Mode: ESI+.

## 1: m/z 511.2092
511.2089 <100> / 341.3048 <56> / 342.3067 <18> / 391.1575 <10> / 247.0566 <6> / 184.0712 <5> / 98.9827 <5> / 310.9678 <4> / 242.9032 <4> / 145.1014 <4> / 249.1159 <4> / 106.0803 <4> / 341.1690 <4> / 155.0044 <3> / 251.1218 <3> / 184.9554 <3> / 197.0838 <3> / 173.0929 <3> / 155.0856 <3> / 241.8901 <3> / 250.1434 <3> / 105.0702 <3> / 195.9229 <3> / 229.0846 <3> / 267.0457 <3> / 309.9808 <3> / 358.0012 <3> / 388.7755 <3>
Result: Best ion formula, uncertain: C30H32NaO6+. This ion alone may not settle the call. Retention time: 7.6 min.

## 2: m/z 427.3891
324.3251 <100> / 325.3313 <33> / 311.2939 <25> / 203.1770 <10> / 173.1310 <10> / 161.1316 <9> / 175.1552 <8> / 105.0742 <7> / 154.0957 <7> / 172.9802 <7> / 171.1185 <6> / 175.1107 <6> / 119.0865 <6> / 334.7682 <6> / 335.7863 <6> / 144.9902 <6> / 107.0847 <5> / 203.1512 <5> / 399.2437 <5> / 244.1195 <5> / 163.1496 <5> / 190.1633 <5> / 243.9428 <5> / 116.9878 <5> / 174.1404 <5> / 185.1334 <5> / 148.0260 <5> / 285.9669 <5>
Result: Likely formula C25H50N2O3 ([M+H]+, ion C25H51N2O3+). Confidence 0.78. Retention time: 7.2 min.
Peak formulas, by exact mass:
- m/z 107.0847 C8H11+
- m/z 161.1316 C12H17+
- m/z 175.1107 C12H15O+
- m/z 311.2939 C20H39O2+
- m/z 324.3251 C21H42NO+
Ranked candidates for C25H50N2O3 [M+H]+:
- carboxymethyl-dimethyl-[3-(octadecanoylamino)propyl]azanium, CCCCCCCCCCCCCCCCCC(=O)NCCC[N+](C)(C)CC(=O)[O-]: 0.34
- CC(C)CCCCCCCCCCCCCCC(=O)NCCC[N+](C)(C)CC(=O)[O-]: 0.05
- other: 0.61

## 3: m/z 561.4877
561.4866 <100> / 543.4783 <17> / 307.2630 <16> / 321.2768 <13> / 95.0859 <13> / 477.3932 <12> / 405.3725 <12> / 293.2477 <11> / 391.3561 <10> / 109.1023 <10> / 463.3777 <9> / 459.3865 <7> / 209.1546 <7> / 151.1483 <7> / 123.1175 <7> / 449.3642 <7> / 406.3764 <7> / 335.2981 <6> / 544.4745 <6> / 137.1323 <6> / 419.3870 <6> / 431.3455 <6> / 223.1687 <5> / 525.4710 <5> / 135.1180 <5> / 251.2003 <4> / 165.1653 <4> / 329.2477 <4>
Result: The ion is C36H65O4+. Retention time: 8.0 min.

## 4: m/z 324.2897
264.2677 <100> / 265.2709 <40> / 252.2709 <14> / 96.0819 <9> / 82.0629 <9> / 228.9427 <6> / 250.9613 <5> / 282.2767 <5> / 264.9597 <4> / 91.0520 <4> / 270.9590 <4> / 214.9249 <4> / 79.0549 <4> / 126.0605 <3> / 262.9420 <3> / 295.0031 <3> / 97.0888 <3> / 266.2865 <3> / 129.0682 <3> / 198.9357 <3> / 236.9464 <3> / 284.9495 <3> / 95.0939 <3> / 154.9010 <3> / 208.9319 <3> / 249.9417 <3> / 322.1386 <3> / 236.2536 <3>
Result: Tentatively the lipid Cer 20:1;O2 (C20H39NO3, [M+H-H2O]+). This scan alone may not settle the call. Confidence 0.69. Retention time: 7.0 min.
Peak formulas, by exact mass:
- m/z 264.2677 C18H34N+

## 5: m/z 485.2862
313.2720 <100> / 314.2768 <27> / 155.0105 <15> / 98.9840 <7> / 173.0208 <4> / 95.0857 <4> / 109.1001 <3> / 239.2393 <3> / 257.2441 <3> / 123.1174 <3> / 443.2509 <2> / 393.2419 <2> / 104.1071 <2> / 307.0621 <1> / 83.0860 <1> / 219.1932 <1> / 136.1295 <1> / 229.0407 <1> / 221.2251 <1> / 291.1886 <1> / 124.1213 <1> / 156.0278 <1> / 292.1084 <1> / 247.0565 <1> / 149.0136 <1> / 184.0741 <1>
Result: Tentatively the lipid LPG 16:0 (C22H45O9P, [M+H]+). Retention time: 6.8 min.

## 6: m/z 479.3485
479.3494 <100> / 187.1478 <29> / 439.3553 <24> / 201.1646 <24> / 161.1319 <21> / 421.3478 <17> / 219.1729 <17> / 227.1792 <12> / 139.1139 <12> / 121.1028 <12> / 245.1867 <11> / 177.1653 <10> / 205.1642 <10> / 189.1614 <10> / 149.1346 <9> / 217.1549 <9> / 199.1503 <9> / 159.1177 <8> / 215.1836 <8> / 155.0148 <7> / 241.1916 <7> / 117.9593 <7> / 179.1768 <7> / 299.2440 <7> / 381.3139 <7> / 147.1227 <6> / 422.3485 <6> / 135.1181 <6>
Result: Best ion formula, uncertain: C30H48NaO3+. Retention time: 7.5 min.

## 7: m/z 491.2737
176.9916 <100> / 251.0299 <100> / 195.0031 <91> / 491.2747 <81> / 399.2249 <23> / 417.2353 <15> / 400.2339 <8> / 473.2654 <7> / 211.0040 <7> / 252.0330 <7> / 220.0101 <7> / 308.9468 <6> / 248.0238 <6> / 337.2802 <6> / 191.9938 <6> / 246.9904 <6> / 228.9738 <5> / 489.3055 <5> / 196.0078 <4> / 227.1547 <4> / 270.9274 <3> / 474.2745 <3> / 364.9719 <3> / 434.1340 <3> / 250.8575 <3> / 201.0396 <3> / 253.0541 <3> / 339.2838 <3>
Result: Tentatively the lipid LPG O-16:1 (C22H45O8P, [M+Na]+). Confidence 0.68. Retention time: 7.0 min.
Peak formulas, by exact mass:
- m/z 176.9916 C3H7NaO5P+
- m/z 195.0031 C3H9NaO6P+
- m/z 491.2747 precursor

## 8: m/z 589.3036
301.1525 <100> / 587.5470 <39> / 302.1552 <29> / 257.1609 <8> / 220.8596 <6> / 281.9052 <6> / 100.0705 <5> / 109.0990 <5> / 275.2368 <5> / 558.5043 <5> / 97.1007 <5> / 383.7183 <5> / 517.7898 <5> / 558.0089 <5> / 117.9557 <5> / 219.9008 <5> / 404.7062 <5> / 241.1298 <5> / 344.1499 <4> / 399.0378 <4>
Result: Best ion formula, uncertain: C33H41N4O6+. This scan alone may not settle the call. Confidence 0.72. Retention time: 8.9 min.
Peak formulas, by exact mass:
- m/z 97.1007 C7H13+
- m/z 241.1298 C10H17N4O3+
- m/z 257.1609 C11H21N4O3+
- m/z 275.2368 C19H31O+
- m/z 301.1525 C14H23NO6+•
- m/z 344.1499 C19H22NO5+
Ranked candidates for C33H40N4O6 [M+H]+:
- CCC1=C(C)C(=Cc2[nH]c(Cc3[nH]c(C=C4NC(=O)C(CC)=C4C)c(C)c3CCC(=O)O)c(CCC(=O)O)c2C)NC1=O: 0.16
- CCC1=C(C)C(=Cc2[nH]c(Cc3[nH]c(C=C4NC(=O)C(C)=C4CC)c(C)c3CCC(=O)O)c(CCC(=O)O)c2C)NC1=O: 0.12
- CCC1=C(C)C(=O)N=C1Cc1[nH]c(Cc2[nH]c(CC3=NC(=O)C(C)=C3CC)c(C)c2CCC(=O)O)c(CCC(=O)O)c1C: 0.04
- other: 0.68

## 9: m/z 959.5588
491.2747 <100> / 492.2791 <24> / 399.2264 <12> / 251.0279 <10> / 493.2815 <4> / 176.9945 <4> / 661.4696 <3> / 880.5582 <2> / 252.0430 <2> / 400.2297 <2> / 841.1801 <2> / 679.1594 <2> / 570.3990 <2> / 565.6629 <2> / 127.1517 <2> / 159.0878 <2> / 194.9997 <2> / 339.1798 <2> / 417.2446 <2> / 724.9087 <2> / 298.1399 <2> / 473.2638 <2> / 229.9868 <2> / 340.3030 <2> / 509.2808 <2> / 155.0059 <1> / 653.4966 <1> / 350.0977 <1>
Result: Best ion formula, uncertain: C44H90NaO16P2+. This ion alone may not settle the call. Confidence 0.63. Retention time: 7.1 min.
Peak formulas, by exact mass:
- m/z 251.0279 C6H13NaO7P+
- m/z 399.2264 C19H37NaO5P+

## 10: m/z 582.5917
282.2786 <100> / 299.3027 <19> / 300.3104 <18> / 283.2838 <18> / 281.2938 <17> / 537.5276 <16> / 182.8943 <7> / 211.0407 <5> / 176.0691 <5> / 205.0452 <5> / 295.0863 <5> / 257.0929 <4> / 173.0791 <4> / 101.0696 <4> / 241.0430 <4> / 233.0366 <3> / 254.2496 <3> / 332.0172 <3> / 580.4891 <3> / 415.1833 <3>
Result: [M+NH4]+ of C36H72N2O2; a weak lead is N-[2-(hexadecanoylamino)ethyl]octadecanamide, CCCCCCCCCCCCCCCCCC(=O)NCCNC(=O)CCCCCCCCCCCCCCC or something close to it. Confidence 0.69. Retention time: 11.2 min.
Peak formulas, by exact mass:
- m/z 281.2938 C18H37N2+
- m/z 282.2786 C18H36NO+
Ranked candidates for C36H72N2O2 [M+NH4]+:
- N-[2-(hexadecanoylamino)ethyl]octadecanamide, CCCCCCCCCCCCCCCCCC(=O)NCCNC(=O)CCCCCCCCCCCCCCC: 0.69
- other: 0.31

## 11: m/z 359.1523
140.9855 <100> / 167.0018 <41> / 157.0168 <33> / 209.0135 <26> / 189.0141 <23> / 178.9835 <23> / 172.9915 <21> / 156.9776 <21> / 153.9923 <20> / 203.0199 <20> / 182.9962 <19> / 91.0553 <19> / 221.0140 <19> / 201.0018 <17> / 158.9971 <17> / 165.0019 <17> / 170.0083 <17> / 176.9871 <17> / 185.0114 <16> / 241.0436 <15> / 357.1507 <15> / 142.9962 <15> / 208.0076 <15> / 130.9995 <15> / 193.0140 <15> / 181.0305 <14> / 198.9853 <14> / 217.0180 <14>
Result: No formula scored well. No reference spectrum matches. Retention time: 7.5 min.

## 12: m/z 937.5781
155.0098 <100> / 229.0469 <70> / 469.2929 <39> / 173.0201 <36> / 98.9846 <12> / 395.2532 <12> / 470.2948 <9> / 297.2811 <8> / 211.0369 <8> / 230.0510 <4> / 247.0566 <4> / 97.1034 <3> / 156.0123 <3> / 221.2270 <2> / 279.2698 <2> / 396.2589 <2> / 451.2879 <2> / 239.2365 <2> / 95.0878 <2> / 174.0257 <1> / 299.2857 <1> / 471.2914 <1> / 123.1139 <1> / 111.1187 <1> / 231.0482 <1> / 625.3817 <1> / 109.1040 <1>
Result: Best ion formula, uncertain: C44H91O16P2+. Confidence 0.57. Retention time: 7.0 min.
Peak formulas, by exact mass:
- m/z 98.9846 H4O4P+
- m/z 155.0098 C3H8O5P+
- m/z 173.0201 C3H10O6P+
- m/z 211.0369 C6H12O6P+
- m/z 229.0469 C6H14O7P+

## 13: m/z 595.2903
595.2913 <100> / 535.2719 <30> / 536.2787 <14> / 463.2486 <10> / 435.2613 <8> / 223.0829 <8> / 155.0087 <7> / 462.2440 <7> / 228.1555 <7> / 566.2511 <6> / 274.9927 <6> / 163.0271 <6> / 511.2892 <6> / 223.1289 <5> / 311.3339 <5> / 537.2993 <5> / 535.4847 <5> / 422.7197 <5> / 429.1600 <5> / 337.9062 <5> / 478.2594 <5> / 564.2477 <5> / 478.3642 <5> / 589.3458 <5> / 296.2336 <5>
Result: Best ion formula, uncertain: C35H39N4O5+. Retention time: 7.8 min.

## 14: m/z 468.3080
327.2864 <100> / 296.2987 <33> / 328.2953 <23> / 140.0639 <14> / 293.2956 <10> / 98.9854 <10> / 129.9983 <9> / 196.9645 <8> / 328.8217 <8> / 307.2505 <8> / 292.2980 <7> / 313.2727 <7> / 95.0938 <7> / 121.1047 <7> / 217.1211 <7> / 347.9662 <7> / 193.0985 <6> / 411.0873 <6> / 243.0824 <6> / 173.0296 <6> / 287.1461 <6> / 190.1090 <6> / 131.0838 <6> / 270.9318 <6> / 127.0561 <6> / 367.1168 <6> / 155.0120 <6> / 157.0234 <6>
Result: The ion is C22H47NO7P+. Retention time: 6.8 min.

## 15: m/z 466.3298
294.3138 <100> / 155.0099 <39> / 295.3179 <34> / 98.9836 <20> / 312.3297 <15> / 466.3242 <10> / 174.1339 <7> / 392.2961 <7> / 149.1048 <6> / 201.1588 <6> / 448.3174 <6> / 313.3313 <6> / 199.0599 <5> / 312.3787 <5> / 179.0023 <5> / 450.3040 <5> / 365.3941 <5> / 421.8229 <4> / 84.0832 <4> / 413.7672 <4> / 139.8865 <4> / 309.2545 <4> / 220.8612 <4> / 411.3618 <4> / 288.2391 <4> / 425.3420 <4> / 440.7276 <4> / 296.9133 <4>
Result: The ion is C23H49NO6P+. This scan alone may not settle the call. Retention time: 7.3 min.

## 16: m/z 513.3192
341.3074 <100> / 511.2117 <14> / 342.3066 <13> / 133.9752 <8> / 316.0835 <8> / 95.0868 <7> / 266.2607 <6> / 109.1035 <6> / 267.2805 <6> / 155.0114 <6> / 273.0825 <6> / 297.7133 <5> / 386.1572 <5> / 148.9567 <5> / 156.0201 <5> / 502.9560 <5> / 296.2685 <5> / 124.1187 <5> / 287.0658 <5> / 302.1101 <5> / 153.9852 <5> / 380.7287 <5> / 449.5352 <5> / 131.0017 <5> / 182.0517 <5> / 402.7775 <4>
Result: Best ion formula, uncertain: C24H50O9P+. Retention time: 7.6 min.

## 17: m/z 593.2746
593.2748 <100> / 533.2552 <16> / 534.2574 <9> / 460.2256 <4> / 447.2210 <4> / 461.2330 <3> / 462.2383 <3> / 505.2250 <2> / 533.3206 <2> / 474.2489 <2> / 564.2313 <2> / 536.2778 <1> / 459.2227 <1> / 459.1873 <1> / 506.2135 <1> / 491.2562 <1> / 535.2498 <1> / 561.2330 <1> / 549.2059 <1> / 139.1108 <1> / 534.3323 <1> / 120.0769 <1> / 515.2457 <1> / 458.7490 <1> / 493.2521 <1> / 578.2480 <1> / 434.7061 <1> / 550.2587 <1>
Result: Best ion formula, uncertain: C35H37N4O5+. Retention time: 8.2 min.

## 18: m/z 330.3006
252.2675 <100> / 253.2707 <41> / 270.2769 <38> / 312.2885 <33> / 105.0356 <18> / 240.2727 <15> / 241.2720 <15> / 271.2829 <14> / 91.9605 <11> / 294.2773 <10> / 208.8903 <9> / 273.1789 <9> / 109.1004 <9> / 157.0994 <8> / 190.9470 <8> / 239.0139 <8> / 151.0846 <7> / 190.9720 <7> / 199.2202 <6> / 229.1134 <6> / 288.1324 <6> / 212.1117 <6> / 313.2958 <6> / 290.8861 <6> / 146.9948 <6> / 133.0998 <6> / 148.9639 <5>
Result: The ion is C19H40NO3+. This scan alone may not settle the call. Retention time: 6.8 min.

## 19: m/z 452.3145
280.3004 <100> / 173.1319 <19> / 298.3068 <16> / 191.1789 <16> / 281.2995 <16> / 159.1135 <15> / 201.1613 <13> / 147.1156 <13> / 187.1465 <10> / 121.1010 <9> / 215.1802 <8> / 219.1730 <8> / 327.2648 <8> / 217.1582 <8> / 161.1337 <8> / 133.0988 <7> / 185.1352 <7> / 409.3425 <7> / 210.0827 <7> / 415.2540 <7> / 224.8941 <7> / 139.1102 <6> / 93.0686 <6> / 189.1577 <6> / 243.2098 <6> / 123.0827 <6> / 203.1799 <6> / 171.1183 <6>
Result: Small ions: 173.1319 C13H17+, 121.1010 C9H13+. No formula scored well. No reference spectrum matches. Retention time: 6.9 min.

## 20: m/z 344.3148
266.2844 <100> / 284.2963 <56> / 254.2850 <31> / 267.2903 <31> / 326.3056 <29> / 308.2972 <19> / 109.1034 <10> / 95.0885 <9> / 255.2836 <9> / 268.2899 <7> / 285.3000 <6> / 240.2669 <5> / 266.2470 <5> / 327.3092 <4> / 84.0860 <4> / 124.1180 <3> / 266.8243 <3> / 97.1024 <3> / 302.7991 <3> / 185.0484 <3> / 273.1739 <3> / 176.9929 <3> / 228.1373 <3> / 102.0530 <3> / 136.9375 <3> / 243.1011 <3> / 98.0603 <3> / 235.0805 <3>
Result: The ion is C20H42NO3+. This scan alone may not settle the call. Retention time: 7.2 min.

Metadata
Sample origin: Mus musculus
MS platform: impact
Study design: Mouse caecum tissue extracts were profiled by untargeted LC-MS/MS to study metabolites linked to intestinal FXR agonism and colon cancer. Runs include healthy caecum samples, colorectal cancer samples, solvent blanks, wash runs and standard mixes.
Extract: methanol-water (1:1)
Health: healthy
Method: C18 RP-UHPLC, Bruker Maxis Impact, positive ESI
Material: caecum tissue
Study: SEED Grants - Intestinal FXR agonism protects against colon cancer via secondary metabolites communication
